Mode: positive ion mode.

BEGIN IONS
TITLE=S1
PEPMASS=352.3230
335.2943 999 C22H39O2+ (NH3 lost)
352.3206 395 C22H42NO2+ precursor
309.2220 230
303.1824 205
184.0719 203
135.1177 198 C10H15+
317.2866 198 C22H37O+ (H2O + NH3 lost)
285.1710 190
149.1339 187 C11H17+
195.1384 169 C12H19O2+
END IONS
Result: Best ion formula, uncertain: C22H42NO2+. Confidence 0.58. It comes off at 674 s.

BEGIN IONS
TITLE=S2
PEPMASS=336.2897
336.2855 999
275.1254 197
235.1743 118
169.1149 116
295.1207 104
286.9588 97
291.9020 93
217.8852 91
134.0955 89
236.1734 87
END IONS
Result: Composition C19H39NNaO2+; not identified further. Another ion of the same compound would help confirm this. It comes off at 681 s.

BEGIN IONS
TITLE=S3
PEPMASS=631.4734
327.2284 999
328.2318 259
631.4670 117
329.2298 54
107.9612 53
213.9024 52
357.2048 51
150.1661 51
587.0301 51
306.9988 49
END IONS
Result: Best ion formula, uncertain: C40H64NaO4+. This scan alone may not settle the call. Confidence 0.70. It comes off at 603 s.

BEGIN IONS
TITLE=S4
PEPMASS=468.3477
425.3051 999 C21H46O6P+ (C2H5N lost)
468.3455 663 C23H51NO6P+ precursor
426.3003 222 C20H45NO6P+ (C3H6 lost)
377.2677 151
98.9827 149 H4O4P+
408.3029 145
326.9521 143
427.3066 135
398.8994 131
142.0291 120
END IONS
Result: Probably LPE O-18:0, C23H50NO6P, as [M+H]+. This scan alone may not settle the call. Confidence 0.73. It comes off at 617 s.

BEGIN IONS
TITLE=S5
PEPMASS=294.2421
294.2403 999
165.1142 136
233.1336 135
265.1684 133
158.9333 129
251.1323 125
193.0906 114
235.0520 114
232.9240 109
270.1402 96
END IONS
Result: Composition C16H33NNaO2+; not identified further. Another ion of the same compound would help confirm this. It comes off at 565 s.

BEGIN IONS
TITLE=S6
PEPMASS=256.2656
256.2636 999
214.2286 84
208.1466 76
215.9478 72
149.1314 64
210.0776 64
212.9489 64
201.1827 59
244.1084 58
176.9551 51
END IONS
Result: Best ion formula, uncertain: C16H34NO+. This scan alone may not settle the call. It comes off at 680 s.

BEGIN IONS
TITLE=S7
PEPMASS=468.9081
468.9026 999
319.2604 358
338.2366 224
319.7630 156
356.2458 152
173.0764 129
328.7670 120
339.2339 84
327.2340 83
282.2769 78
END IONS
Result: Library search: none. Formula: undetermined. It comes off at 643 s.

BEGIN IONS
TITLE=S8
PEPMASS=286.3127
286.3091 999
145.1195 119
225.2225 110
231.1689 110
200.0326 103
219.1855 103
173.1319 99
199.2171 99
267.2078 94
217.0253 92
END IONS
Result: Best ion formula, uncertain: C18H40NO+. This scan alone may not settle the call. It comes off at 604 s.

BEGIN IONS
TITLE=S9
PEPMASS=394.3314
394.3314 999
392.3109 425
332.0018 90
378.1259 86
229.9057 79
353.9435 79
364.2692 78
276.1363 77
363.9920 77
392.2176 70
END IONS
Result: Best ion formula, uncertain: C22H45NNaO3+. Another ion of the same compound would help confirm this. It comes off at 582 s.

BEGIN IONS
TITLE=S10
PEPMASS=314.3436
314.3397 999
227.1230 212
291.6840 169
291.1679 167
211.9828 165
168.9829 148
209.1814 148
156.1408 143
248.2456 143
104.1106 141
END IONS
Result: Best ion formula, uncertain: C20H44NO+. This scan alone may not settle the call. Much of the strong signal is not assigned to this ion. It comes off at 609 s.

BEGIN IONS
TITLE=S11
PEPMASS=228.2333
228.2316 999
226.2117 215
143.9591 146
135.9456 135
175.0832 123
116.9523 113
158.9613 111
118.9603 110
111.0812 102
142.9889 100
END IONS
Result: Best ion formula, uncertain: C14H30NO+. This scan alone may not settle the call. It comes off at 702 s.

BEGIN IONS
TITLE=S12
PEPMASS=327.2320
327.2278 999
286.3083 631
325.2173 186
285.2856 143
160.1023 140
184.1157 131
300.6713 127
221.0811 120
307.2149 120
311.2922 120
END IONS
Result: Composition C20H32NaO2+; not identified further. Another ion of the same compound would help confirm this. Much of the strong signal is not assigned to this ion. It comes off at 632 s.

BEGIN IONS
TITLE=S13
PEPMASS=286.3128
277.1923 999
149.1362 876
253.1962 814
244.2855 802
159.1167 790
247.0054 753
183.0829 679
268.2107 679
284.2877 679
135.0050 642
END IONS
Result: Best ion formula, uncertain: C18H40NO+. This scan alone may not settle the call. Much of the strong signal is not assigned to this ion. It comes off at 581 s.

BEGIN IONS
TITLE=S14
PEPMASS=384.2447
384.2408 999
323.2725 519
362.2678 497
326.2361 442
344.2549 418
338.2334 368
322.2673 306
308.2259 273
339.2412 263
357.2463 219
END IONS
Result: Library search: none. Formula: undetermined. It comes off at 643 s.

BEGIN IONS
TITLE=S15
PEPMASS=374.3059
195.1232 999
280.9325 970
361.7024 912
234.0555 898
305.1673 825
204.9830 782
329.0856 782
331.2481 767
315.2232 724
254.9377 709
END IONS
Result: Best ion formula, uncertain: C22H41NNaO2+. Another ion of the same compound would help confirm this. It comes off at 669 s.

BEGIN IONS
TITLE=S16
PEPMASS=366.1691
199.1801 999 C11H23N2O+
237.0171 317 C10H9N2OS2+
153.0527 189 C4H13N2S2+
366.1643 182 C18H28N3OS2+ precursor
143.1161 165 C7H15N2O+
200.1851 164
195.0080 142
359.2389 109
342.0196 107
309.2870 105
END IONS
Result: Likely formula C18H27N3OS2 ([M+H]+, ion C18H28N3OS2+). This scan alone may not settle the call. Confidence 0.90. It comes off at 571 s.

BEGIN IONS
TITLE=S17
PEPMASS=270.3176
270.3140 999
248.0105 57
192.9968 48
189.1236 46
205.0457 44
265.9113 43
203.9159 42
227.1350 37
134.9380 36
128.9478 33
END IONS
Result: Best ion formula, uncertain: C18H40N+. This scan alone may not settle the call. It comes off at 614 s.

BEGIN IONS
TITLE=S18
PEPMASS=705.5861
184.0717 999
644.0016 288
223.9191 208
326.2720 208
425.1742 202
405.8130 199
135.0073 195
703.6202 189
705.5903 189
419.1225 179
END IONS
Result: Best ion formula, uncertain: C39H82N2O6P+. This scan alone may not settle the call. Much of the strong signal is not assigned to this ion. It comes off at 650 s.

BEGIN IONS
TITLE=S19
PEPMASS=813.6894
184.0729 999 C5H15NO4P+
813.6823 225
185.0778 83
124.9988 54
186.0708 39
226.9552 35
436.3266 35
441.2082 34
265.2466 34
175.1516 32
END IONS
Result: Probably SM 42:2;O2, C47H93N2O6P, as [M+H]+. Confidence 0.88. It comes off at 710 s.

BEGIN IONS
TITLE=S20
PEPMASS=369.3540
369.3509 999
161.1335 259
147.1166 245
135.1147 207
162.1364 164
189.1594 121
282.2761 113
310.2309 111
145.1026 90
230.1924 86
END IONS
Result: Composition C27H45+; not identified further. This scan alone may not settle the call. It comes off at 707 s.

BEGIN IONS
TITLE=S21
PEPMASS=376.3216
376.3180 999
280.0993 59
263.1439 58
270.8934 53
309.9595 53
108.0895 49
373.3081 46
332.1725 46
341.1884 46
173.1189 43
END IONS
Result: Best ion formula, uncertain: C24H42NO2+. This scan alone may not settle the call. It comes off at 711 s.

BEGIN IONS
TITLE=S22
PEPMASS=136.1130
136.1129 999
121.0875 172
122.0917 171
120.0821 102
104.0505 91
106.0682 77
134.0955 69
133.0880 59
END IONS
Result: Composition C9H14N+; not identified further. It comes off at 592 s.

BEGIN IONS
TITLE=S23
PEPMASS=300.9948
300.9925 999 C14H9N2S3+ precursor
165.9780 557 C7H4NS2+
166.9823 188
122.0042 115 C6H4NS+
285.1674 110
108.0013 84
167.9733 83
268.0074 54
135.0158 49
258.2772 48
END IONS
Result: Likely formula C14H8N2S3 ([M+H]+, ion C14H9N2S3+). Confidence 0.72. It comes off at 586 s.

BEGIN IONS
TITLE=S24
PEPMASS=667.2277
345.1033 999 C11H21O12+
346.1090 200
262.0892 122
156.1374 112
299.0447 110
566.3464 105
518.3242 100
341.2029 98
664.4150 98
99.0463 95
END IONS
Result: Best ion formula, uncertain: C31H39O16+. Confidence 0.54. It comes off at 609 s.

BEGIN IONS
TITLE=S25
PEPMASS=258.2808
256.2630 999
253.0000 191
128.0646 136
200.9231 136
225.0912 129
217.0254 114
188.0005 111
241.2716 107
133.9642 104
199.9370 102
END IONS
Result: Best ion formula, uncertain: C16H36NO+. This scan alone may not settle the call. It comes off at 677 s.

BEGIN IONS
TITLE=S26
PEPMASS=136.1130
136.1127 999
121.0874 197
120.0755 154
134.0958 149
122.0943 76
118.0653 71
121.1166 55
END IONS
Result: Composition C9H14N+; not identified further. It comes off at 623 s.

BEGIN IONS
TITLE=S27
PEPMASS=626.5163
327.2296 999 C22H31O2+
322.2699 454 C20H36NO2+
323.2745 307 C24H35+
324.2756 251
328.2316 206
623.0340 192
325.2807 75
325.2082 64
624.0325 59
329.2395 56
END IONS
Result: Best ion formula, uncertain: C40H68NO4+. Another ion of the same compound would help confirm this. Confidence 0.57. It comes off at 641 s.

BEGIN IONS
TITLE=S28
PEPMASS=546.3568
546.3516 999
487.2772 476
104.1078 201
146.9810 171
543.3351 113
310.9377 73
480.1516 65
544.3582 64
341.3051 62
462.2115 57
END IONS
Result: Tentatively the lipid LPC 18:0 (C26H54NO7P, [M+Na]+). It comes off at 610 s.

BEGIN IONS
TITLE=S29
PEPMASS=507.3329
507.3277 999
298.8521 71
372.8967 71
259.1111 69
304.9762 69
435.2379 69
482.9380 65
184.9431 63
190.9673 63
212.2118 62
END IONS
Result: Best ion formula, uncertain: C29H47O7+. This scan alone may not settle the call. It comes off at 613 s.

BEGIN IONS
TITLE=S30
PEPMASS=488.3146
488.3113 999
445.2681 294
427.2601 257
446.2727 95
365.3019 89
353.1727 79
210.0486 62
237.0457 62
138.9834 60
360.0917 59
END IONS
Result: Composition C23H48NNaO6P+; not identified further. This scan alone may not settle the call. It comes off at 572 s.

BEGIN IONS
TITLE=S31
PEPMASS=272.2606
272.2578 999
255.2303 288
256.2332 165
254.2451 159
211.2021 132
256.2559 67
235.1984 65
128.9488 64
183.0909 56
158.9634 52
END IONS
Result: Likely formula C16H33NO2 ([M+H]+, ion C16H34NO2+). It comes off at 566 s.

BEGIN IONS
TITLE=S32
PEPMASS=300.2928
300.2898 999 C18H38NO2+ precursor
283.2632 151 C18H35O2+ (NH3 lost)
282.2776 89 C18H36NO+ (H2O lost)
239.2352 51 C16H31O+ (C2H7NO lost)
284.2676 25
109.1021 20 C8H13+
95.0855 12 C7H11+
257.2489 10 C16H33O2+ (C2H5N lost)
240.2406 9
285.2711 8
END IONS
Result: [M+H]+ of C18H37NO2; a weak lead is Palmitoylethanolamide, CCCCCCCCCCCCCCCC(=O)NCCO or something close to it. Confidence 0.69. It comes off at 641 s.
Ranked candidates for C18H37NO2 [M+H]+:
Palmitoylethanolamide, CCCCCCCCCCCCCCCC(=O)NCCO (0.69)
2-aminoethyl hexadecanoate, CCCCCCCCCCCCCCCC(=O)OCCN (0.04)
other (0.27)

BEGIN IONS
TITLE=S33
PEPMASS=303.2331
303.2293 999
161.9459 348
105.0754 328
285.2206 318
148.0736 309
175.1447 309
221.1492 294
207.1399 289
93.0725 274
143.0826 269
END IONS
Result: Best ion formula, uncertain: C20H31O2+. Much of the strong signal is not assigned to this ion. It comes off at 669 s.

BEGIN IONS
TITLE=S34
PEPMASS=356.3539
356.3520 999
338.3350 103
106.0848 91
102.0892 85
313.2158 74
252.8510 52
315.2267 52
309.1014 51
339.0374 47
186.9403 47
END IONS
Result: Best ion formula, uncertain: C22H46NO2+. This scan alone may not settle the call. It comes off at 561 s.

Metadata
Organism or sample type: Veillonella sp. 6127
Acquired on: maXis
Preparation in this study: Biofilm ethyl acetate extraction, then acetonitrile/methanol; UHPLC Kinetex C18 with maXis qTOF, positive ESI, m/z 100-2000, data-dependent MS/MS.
Material: biofilm extract
Project: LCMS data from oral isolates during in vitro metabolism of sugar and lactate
Tags: oral bacteria
